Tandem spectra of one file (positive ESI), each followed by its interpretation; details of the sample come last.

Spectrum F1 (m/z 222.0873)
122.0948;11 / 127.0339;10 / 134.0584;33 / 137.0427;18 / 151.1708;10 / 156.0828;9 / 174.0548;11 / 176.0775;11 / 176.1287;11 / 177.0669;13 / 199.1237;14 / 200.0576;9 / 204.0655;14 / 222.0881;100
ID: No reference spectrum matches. No formula scored well. Retention 1.9 min.

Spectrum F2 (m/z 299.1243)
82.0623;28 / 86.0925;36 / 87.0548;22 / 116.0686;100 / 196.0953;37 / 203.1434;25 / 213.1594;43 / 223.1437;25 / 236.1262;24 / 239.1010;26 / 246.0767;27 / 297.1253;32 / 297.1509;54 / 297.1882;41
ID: Ion formula probably C13H19N2O6+. A better scan would help confirm this. Retention 1.9 min.

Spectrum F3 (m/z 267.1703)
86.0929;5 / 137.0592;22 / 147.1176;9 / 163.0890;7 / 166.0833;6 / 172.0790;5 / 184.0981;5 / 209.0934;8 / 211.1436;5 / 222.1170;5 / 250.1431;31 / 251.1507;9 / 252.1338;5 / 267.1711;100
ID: C14H23N2O3+; most likely C14H22N2O3 as [M+H]+. No structure assigned. Retention 2.0 min.

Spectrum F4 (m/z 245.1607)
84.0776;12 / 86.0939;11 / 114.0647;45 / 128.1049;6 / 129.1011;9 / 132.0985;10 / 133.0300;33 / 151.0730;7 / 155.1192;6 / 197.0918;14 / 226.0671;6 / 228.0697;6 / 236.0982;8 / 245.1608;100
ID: Ion formula probably C10H21N4O3+. A better scan would help confirm this. Retention 2.0 min.

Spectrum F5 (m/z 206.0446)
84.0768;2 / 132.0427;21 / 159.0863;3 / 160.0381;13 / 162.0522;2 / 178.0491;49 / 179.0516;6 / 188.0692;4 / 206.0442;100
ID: C10H8NO4+; most likely C10H7NO4 as [M+H]+. No structure assigned. A better scan would help confirm this. Retention 2.0 min.
Ranked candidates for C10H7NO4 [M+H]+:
xanthurenic acid, O=C(O)c1cc(O)c2cccc(O)c2n1 0.31
something else 0.69
Assigned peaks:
160.0381 C9H6NO2+
178.0491 C9H8NO3+
206.0442 precursor

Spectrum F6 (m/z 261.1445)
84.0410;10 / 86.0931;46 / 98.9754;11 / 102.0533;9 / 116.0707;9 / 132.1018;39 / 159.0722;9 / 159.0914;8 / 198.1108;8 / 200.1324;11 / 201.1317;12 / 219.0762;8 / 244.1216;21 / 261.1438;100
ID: Ion formula C11H21N2O5+; adduct and structure open. Retention 2.0 min.

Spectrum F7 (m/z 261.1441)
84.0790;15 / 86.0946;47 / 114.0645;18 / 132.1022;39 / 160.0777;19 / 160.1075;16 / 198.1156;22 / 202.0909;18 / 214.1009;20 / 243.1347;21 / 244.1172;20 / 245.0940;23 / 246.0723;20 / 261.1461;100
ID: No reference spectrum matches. No formula scored well. Neutral losses: NH3 to 244.1172, C5H7NO3 to 132.1022. Low-mass fragments fit 132.1022 C6H14NO2+. Retention 2.0 min.

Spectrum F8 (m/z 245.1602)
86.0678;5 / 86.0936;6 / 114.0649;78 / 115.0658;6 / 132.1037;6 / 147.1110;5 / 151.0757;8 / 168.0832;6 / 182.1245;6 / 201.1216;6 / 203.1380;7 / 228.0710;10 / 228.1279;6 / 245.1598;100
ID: Ion formula probably C10H21N4O3+. Class: Carboxylic acids and derivatives. Retention 2.0 min.
Assigned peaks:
114.0649 C4H8N3O+
203.1380 C9H19N2O3+
245.1598 precursor

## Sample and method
Sample origin: Mus musculus
MS platform: maXis
Preparation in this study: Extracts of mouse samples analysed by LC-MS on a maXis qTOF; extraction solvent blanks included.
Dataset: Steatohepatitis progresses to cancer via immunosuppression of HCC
Keywords: HCC, NAFLD, NASH
MassIVE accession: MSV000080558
